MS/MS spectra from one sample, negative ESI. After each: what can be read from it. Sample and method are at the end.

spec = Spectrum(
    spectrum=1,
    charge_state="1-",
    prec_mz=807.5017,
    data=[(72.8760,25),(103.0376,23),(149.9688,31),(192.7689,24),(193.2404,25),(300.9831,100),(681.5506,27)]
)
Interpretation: Best ion formula, uncertain: C41H76O13P-. A better scan would help confirm this. Some main peaks are unassigned, so the spectrum may be mixed. Retention time: 9.2 min. Collision energy 40.

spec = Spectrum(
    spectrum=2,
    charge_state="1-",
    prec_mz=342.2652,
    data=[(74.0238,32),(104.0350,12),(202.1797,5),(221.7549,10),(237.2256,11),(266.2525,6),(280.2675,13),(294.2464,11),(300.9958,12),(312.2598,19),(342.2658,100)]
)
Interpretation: No confident match or formula. Retention time: 9.3 min. Collision energy 40.

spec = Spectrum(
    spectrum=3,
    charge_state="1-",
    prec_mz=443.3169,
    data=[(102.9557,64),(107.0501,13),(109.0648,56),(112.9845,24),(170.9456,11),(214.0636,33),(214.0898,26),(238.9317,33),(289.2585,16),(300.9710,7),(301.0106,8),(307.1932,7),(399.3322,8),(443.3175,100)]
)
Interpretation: Unassigned. The spectrum may be mixed. Retention time: 9.4 min. Collision energy 40.

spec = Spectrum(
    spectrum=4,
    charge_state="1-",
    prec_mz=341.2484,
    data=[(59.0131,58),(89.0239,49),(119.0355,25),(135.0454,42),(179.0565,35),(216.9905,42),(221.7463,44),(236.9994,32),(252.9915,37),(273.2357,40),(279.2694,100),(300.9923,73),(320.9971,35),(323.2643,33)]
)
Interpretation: Not annotated. The spectrum may be mixed. Retention time: 9.4 min. Collision energy 40.

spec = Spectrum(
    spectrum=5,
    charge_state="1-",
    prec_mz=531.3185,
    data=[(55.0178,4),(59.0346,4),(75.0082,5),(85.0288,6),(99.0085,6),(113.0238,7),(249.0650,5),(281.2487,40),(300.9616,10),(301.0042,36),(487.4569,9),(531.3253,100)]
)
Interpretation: Unassigned. Retention time: 9.5 min. Collision energy 40.

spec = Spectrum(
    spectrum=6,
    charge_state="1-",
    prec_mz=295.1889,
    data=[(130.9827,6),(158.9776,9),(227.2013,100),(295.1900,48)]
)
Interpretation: Best ion formula, uncertain: C17H27O4-. Retention time: 9.5 min. Collision energy 40.

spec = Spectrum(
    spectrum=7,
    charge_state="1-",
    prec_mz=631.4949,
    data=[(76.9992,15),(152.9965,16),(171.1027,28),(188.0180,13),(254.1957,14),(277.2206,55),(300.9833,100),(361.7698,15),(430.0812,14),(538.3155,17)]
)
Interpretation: Best ion formula, uncertain: C39H67O6-. Some main peaks are unassigned, so the spectrum may be mixed. Retention time: 9.5 min. Collision energy 40.

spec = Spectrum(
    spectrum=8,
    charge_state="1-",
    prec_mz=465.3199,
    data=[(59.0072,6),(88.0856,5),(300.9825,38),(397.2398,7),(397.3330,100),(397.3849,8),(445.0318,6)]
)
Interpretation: Best ion formula, uncertain: C25H46NaO6-. This ion alone may not settle the call. Retention time: 9.6 min. Collision energy 40.

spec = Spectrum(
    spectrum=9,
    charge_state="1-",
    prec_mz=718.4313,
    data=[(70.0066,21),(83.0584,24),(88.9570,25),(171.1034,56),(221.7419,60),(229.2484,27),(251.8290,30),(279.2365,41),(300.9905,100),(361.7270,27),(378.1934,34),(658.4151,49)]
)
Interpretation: Best ion formula, uncertain: C36H65NO11P-. The spectrum may be mixed. Retention time: 9.7 min. Collision energy 40.

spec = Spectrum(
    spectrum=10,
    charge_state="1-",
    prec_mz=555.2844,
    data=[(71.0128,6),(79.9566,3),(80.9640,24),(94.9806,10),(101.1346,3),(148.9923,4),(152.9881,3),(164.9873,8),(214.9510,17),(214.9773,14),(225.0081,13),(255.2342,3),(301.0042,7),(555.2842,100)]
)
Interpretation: Tentatively the lipid SQMG 16:0 (C25H48O11S, [M-H]-). Retention time: 9.7 min. Collision energy 40.

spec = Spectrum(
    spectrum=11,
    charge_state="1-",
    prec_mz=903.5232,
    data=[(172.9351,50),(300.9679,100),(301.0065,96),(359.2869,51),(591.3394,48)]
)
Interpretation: Best ion formula, uncertain: C46H80O15P-. Retention time: 9.7 min. Collision energy 40.

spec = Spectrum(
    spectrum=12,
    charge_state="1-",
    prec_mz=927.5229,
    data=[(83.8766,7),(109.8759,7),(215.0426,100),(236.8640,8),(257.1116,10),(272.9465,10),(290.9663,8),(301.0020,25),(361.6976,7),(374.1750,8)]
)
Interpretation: Best ion formula, uncertain: C46H81NaO15P-. This ion alone may not settle the call. Retention time: 9.7 min. Collision energy 40.

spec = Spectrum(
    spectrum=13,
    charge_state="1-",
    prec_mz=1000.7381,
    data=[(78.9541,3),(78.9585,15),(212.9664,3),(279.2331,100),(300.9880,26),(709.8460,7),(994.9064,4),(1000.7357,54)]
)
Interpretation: Best ion formula, uncertain: C59H103NO9P-. Retention time: 9.8 min. Collision energy 40.

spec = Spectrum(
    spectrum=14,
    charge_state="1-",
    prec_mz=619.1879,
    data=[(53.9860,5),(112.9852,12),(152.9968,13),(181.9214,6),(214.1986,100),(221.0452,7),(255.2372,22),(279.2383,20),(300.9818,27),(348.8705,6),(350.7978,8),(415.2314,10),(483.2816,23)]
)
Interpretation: Best ion formula, uncertain: C26H35O17-. Some main peaks are unassigned, so the spectrum may be mixed. The spectrum may be mixed. Retention time: 9.8 min. Collision energy 40.

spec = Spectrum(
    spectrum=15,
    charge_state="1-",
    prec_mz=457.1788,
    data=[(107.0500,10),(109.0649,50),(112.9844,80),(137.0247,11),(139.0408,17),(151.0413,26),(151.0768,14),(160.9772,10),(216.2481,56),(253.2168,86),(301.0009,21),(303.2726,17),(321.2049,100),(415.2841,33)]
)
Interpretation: No annotation. The spectrum may be mixed. Retention time: 9.8 min. Collision energy 40.

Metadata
Organism: Triticum aestivum
Instrument: Thermo Q Exactive HF-X Orbitrap
Method: negative polarity, C18
Material: grain
Strain: Zhoumai 22
Extract: 80% methanol
Sample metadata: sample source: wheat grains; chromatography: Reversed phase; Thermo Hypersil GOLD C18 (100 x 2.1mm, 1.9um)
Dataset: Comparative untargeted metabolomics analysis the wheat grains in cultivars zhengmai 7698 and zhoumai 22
